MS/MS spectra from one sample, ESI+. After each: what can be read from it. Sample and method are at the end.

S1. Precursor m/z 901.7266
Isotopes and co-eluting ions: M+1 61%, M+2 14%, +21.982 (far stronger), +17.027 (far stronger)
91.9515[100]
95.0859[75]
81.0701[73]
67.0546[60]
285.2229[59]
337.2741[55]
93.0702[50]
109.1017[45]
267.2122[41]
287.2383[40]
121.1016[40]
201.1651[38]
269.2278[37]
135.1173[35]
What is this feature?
Tentative composition C59H97O6+. Confidence 0.77. RT = 19.1 min Collision energy 27.5.
Peak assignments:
- 67.0546 C5H7+
- 81.0701 C6H9+
- 93.0702 C7H9+
- 95.0859 C7H11+
- 109.1017 C8H13+
- 121.1016 C9H13+
- 135.1173 C10H15+
- 201.1651 C15H21+
- 267.2122 C20H27+
- 269.2278 C20H29+
- 285.2229 C20H29O+
- 287.2383 C20H31O+
- 337.2741 C21H37O3+

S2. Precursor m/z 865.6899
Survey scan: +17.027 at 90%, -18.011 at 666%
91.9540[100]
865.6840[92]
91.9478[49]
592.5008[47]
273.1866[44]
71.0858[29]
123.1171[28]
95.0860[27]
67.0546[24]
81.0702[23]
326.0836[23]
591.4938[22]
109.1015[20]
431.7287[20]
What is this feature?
Fragments with one fitting formula: 123.1171 C9H15+, 109.1015 C8H13+, 95.0860 C7H11+, 81.0702 C6H9+, 71.0858 C5H11+, 67.0546 C5H7+. No formula scored well. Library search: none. RT = 19.1 min Collision energy 27.5.

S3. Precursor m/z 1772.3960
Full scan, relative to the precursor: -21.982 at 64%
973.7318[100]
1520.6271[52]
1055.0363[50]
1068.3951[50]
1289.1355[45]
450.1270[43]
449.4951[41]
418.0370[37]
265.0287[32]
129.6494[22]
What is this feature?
Tentative composition C114H188NaO12+. Another ion of the same compound would help confirm this. Some main peaks are unassigned, so the spectrum may be mixed. RT = 19.1 min Collision energy 27.5.

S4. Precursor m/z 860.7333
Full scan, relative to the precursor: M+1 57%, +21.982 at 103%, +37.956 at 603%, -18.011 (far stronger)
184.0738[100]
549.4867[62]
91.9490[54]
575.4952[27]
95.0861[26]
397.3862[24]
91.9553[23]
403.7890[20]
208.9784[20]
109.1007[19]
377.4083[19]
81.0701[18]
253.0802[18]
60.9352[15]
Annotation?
Fragments with one fitting formula: 95.0861 C7H11+, 81.0701 C6H9+. No formula scored well. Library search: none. RT = 19.1 min Collision energy 27.5.

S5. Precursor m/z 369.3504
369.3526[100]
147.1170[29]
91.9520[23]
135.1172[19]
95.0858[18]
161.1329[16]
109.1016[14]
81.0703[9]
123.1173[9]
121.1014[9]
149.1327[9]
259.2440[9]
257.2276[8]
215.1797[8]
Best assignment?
Tentatively 5-beta-cholestan-3-beta,6-beta-diol, CC(C)CCCC(C)C1CCC2C3CC(O)C4CC(O)CCC4(C)C3CCC12C or a related isomer (C27H48O2, [M+H-2H2O]+). Class: Steroids and steroid derivatives. Confidence 0.66. RT = 19.1 min Collision energy 27.5.
Peak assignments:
- 81.0703 C6H9+
- 95.0858 C7H11+
- 109.1016 C8H13+
- 121.1014 C9H13+
- 123.1173 C9H15+
- 135.1172 C10H15+
- 147.1170 C11H15+
- 149.1327 C11H17+
- 161.1329 C12H17+
- 215.1797 C16H23+
- 257.2276 C19H29+
- 259.2440 C19H31+
- 369.3526 precursor

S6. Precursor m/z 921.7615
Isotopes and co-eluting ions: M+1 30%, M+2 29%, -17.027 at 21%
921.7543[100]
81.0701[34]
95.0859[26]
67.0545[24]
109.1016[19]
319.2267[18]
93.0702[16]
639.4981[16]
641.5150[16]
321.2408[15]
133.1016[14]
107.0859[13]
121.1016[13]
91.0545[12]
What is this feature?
Fragments with one fitting formula: 133.1016 C10H13+, 121.1016 C9H13+, 109.1016 C8H13+, 107.0859 C8H11+, 95.0859 C7H11+, 93.0702 C7H9+, 91.0545 C7H7+, 81.0701 C6H9+, 67.0545 C5H7+. Possible markers: 91.0545 (benzyl or tropylium). No formula scored well. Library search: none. RT = 19.2 min Collision energy 27.5.

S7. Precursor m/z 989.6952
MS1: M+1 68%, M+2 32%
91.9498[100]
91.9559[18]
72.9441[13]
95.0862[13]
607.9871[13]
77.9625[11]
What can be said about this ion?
Tentative composition C63H98KO6+. Another ion of the same compound would help confirm this. Some main peaks are unassigned, so the spectrum may be mixed. RT = 19.2 min Collision energy 27.5.

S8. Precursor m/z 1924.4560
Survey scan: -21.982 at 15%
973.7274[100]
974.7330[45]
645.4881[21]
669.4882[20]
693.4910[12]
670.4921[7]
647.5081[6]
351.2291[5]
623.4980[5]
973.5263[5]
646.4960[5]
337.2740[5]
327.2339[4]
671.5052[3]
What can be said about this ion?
Ion formula C126H196NaO12+; adduct and structure open. Another ion of the same compound would help confirm this. Some main peaks are unassigned, so the spectrum may be mixed. RT = 19.2 min Collision energy 27.5.

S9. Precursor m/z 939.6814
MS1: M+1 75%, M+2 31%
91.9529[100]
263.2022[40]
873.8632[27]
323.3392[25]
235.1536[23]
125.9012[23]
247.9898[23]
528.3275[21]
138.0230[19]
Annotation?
Tentative composition C59H96KO6+. Another ion of the same compound would help confirm this. Some main peaks are unassigned, so the spectrum may be mixed. RT = 19.2 min Collision energy 27.5.

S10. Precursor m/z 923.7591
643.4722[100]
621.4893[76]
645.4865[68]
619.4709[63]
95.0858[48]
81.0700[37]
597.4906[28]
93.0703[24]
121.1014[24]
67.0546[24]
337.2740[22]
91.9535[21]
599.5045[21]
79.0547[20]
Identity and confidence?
Fragments with one fitting formula: 121.1014 C9H13+, 95.0858 C7H11+, 93.0703 C7H9+, 81.0700 C6H9+, 79.0547 C6H7+, 67.0546 C5H7+. No formula scored well. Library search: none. The spectrum may be mixed. RT = 19.2 min Collision energy 27.5.

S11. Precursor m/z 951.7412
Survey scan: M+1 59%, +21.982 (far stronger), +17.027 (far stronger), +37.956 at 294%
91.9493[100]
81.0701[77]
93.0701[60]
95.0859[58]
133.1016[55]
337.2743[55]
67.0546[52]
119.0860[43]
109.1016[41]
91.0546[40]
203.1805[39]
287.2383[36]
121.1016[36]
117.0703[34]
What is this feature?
Ion formula C63H99O6+; adduct and structure open. Another ion of the same compound would help confirm this. Confidence 0.91. RT = 19.2 min Collision energy 27.5.
Peak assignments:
- 67.0546 C5H7+
- 81.0701 C6H9+
- 91.0546 C7H7+
- 93.0701 C7H9+
- 95.0859 C7H11+
- 109.1016 C8H13+
- 117.0703 C9H9+
- 119.0860 C9H11+
- 121.1016 C9H13+
- 133.1016 C10H13+
- 203.1805 C15H23+
- 287.2383 C20H31O+
- 337.2743 C21H37O3+

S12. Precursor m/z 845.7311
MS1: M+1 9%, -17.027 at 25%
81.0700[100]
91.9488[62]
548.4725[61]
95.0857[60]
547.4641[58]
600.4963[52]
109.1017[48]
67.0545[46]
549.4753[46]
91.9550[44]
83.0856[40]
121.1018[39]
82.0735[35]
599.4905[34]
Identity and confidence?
Tentative composition C52H97N2O6+. Another ion of the same compound would help confirm this. Confidence 0.75. RT = 19.2 min Collision energy 27.5.
Peak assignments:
- 67.0545 C5H7+
- 81.0700 C6H9+
- 83.0856 C6H11+
- 95.0857 C7H11+
- 109.1017 C8H13+
- 121.1018 C9H13+
- 547.4641 C34H61NO4+•
- 548.4725 C34H62NO4+
- 549.4753 C34H63NO4+•
- 599.4905 C38H65NO4+•
- 600.4963 C38H66NO4+

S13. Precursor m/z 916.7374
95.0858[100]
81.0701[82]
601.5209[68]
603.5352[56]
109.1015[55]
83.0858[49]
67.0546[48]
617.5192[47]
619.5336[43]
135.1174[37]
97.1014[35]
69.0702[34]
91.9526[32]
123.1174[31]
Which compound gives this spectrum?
Tentative composition C59H98NO6+. Confidence 0.55. The spectrum may be mixed. RT = 19.2 min Collision energy 27.5.
Peak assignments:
- 67.0546 C5H7+
- 69.0702 C5H9+
- 81.0701 C6H9+
- 83.0858 C6H11+
- 95.0858 C7H11+
- 97.1014 C7H13+
- 109.1015 C8H13+
- 123.1174 C9H15+
- 135.1174 C10H15+
- 601.5209 C39H69O4+
- 603.5352 C39H71O4+
- 619.5336 C39H71O5+

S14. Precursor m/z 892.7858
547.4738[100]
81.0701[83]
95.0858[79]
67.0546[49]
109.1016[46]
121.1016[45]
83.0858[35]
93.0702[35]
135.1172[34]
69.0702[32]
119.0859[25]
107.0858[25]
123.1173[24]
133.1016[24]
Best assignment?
Tentative composition C55H104NO7+. The spectrum may be mixed. RT = 19.2 min Collision energy 27.5.

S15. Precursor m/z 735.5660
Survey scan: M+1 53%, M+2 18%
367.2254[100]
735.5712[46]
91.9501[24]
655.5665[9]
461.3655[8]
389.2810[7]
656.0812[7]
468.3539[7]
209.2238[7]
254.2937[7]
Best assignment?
Candidate ion formulas, none certain: C39H80N2O8P+ (62% of fragment height). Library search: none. RT = 19.2 min Collision energy 27.5.

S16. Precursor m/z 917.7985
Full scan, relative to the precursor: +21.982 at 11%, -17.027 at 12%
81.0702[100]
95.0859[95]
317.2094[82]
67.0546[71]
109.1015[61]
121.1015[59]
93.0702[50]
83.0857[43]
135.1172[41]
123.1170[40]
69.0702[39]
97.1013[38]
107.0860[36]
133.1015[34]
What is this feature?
Tentative composition C57H106NO7+. What was isolated is the M+1 isotope of that ion. Confidence 0.74. RT = 19.2 min Collision energy 27.5.

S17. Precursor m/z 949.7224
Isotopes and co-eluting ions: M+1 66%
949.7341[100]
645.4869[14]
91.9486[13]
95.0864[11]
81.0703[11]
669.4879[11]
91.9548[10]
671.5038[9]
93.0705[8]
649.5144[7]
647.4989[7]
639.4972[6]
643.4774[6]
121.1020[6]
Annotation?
C61H98NaO6+; most likely C61H98O6 as [M+Na]+. No structure assigned. Class: Glycerolipids. A better scan would help confirm this. Confidence 0.86. RT = 19.2 min Collision energy 27.5.
Peak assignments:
- 81.0703 C6H9+
- 93.0705 C7H9+
- 95.0864 C7H11+
- 121.1020 C9H13+
- 643.4774 C43H63O4+
- 647.4989 C41H68NaO4+
- 649.5144 C41H70NaO4+
- 949.7341 precursor

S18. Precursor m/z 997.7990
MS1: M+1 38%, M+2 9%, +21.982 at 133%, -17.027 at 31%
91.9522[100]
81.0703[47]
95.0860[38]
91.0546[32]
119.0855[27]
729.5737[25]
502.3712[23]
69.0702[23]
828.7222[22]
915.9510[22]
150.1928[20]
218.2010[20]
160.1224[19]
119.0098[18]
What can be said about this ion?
Tentative composition C64H105N2O6+. Another ion of the same compound would help confirm this. Confidence 0.52. RT = 19.2 min Collision energy 27.5.
Peak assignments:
- 69.0702 C5H9+
- 81.0703 C6H9+
- 91.0546 C7H7+
- 95.0860 C7H11+
- 119.0098 C2H3N2O4+
- 119.0855 C9H11+
- 502.3712 C34H48NO2+
- 729.5737 C48H75NO4+•
- 828.7222 C56H94NO3+

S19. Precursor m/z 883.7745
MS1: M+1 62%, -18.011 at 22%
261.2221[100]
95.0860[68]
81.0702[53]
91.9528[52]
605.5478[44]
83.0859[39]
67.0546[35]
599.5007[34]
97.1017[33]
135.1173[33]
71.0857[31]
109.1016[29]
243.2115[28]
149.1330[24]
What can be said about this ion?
C57H103O6+; most likely C57H102O6 as [M+H]+. No structure assigned. Class: Glycerolipids. Confidence 0.95. RT = 19.2 min Collision energy 27.5.
Peak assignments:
- 67.0546 C5H7+
- 71.0857 C5H11+
- 81.0702 C6H9+
- 83.0859 C6H11+
- 95.0860 C7H11+
- 97.1017 C7H13+
- 109.1016 C8H13+
- 135.1173 C10H15+
- 149.1330 C11H17+
- 243.2115 C18H27+
- 261.2221 C18H29O+
- 599.5007 C39H67O4+
- 605.5478 C39H73O4+

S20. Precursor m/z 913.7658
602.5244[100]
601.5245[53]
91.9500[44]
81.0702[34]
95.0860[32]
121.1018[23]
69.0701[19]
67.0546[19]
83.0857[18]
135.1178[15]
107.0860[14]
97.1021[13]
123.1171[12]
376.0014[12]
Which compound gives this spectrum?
Tentative composition C57H102NO7+. The spectrum may be mixed. RT = 19.2 min Collision energy 27.5.

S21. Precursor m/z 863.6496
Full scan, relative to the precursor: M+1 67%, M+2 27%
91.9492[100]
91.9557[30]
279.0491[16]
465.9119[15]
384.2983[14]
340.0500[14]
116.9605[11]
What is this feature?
Tentative composition C53H92KO6+. Another ion of the same compound would help confirm this. Some main peaks are unassigned, so the spectrum may be mixed. RT = 19.2 min Collision energy 27.5.

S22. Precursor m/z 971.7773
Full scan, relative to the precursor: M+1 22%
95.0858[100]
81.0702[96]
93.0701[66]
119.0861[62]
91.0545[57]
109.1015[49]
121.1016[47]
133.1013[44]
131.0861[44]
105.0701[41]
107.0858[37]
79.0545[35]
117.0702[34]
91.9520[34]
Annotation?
Fragments with one fitting formula: 133.1013 C10H13+, 131.0861 C10H11+, 121.1016 C9H13+, 119.0861 C9H11+, 117.0702 C9H9+, 109.1015 C8H13+, 107.0858 C8H11+, 105.0701 C8H9+, 95.0858 C7H11+, 93.0701 C7H9+, 91.0545 C7H7+, 81.0702 C6H9+, 79.0545 C6H7+. Possible markers: 91.0545 (benzyl or tropylium). No formula scored well. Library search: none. RT = 19.3 min Collision energy 27.5.

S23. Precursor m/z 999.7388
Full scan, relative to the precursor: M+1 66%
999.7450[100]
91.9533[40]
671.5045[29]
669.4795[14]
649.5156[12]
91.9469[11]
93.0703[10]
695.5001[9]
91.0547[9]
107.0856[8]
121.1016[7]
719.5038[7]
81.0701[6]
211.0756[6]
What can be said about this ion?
Ion formula C65H100NaO6+; adduct and structure open. Class: Glycerolipids. A better scan would help confirm this. Confidence 0.92. RT = 19.3 min Collision energy 27.5.
Peak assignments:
- 81.0701 C6H9+
- 91.0547 C7H7+
- 93.0703 C7H9+
- 107.0856 C8H11+
- 121.1016 C9H13+
- 211.0756 C14H11O2+
- 649.5156 C41H70NaO4+
- 695.5001 C45H68NaO4+
- 999.7450 precursor

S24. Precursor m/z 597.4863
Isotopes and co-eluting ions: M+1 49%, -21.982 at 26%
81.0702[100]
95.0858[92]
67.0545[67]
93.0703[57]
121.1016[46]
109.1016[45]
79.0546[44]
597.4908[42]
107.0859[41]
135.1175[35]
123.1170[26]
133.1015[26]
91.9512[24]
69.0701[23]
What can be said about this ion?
Candidate ion formulas, none certain: C39H65O4+ (96% of fragment height). The first would be C39H64O4 as [M+H]+. If C39H65O4+: main product ions: 135.1175 C10H15+, 133.1015 C10H13+, 123.1170 C9H15+, 121.1016 C9H13+, 109.1016 C8H13+, 107.0859 C8H11+, 95.0858 C7H11+, 93.0703 C7H9+, 81.0702 C6H9+, 79.0546 C6H7+, 69.0701 C5H9+, 67.0545 C5H7+. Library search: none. RT = 19.3 min Collision energy 27.5.

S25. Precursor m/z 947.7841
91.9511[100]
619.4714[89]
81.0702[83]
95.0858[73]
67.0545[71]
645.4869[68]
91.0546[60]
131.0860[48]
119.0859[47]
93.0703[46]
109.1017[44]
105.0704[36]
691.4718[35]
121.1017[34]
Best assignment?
Tentative composition C60H103N2O6+. Another ion of the same compound would help confirm this. Confidence 0.77. The spectrum may be mixed. RT = 19.3 min Collision energy 27.5.
Peak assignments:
- 67.0545 C5H7+
- 81.0702 C6H9+
- 91.0546 C7H7+
- 93.0703 C7H9+
- 95.0858 C7H11+
- 105.0704 C8H9+
- 109.1017 C8H13+
- 119.0859 C9H11+
- 121.1017 C9H13+
- 131.0860 C10H11+

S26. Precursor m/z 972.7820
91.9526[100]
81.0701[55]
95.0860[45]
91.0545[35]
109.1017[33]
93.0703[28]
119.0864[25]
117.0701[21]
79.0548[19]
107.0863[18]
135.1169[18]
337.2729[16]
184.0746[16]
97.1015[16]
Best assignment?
Fragments with one fitting formula: 135.1169 C10H15+, 119.0864 C9H11+, 117.0701 C9H9+, 109.1017 C8H13+, 107.0863 C8H11+, 97.1015 C7H13+, 95.0860 C7H11+, 93.0703 C7H9+, 91.0545 C7H7+, 81.0701 C6H9+, 79.0548 C6H7+. Possible markers: 91.0545 (benzyl or tropylium). No formula scored well. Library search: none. RT = 19.3 min Collision energy 27.5.

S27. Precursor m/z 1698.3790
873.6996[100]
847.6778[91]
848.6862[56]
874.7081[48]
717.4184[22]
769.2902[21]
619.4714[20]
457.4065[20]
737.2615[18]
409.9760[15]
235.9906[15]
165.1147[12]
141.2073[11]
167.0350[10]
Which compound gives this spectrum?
Tentative composition C110H185O12+. Another ion of the same compound would help confirm this. Some main peaks are unassigned, so the spectrum may be mixed. RT = 19.3 min Collision energy 27.5.

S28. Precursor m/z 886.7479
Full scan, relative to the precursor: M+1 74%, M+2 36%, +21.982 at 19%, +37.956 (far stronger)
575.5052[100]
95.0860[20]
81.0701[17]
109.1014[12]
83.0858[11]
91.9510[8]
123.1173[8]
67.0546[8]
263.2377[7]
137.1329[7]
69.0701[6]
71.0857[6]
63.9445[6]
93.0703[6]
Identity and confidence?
C55H100NO7+; most likely C55H96O7 as [M+NH4]+. No structure assigned. Class: Glycerolipids. Confidence 0.95. RT = 19.3 min Collision energy 27.5.
Peak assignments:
- 67.0546 C5H7+
- 69.0701 C5H9+
- 71.0857 C5H11+
- 81.0701 C6H9+
- 83.0858 C6H11+
- 93.0703 C7H9+
- 95.0860 C7H11+
- 109.1014 C8H13+
- 123.1173 C9H15+
- 137.1329 C10H17+
- 263.2377 C18H31O+
- 575.5052 C37H67O4+

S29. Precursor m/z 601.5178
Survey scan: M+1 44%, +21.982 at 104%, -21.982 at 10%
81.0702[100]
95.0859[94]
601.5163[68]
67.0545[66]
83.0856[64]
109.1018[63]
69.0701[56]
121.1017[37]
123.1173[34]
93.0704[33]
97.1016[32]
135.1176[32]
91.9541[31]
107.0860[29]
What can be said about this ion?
C39H69O4+; most likely C39H70O5 as [M+H-H2O]+. No structure assigned. Class: Glycerolipids. Confidence 0.89. RT = 19.3 min Collision energy 27.5.
Peak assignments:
- 67.0545 C5H7+
- 69.0701 C5H9+
- 81.0702 C6H9+
- 83.0856 C6H11+
- 93.0704 C7H9+
- 95.0859 C7H11+
- 97.1016 C7H13+
- 107.0860 C8H11+
- 109.1018 C8H13+
- 121.1017 C9H13+
- 123.1173 C9H15+
- 135.1176 C10H15+
- 601.5163 precursor

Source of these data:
Sample origin: Mus musculus
Instrument: Thermo Q Exactive Orbitrap
Material: blood plasma
Medium: control diet
Treatment: vehicle
Sample: chromatography: Reversed phase; Thermo Acclaim C30 (150 x 2.1mm,3um); diet: ctrl; sample source: Plasma
Dataset: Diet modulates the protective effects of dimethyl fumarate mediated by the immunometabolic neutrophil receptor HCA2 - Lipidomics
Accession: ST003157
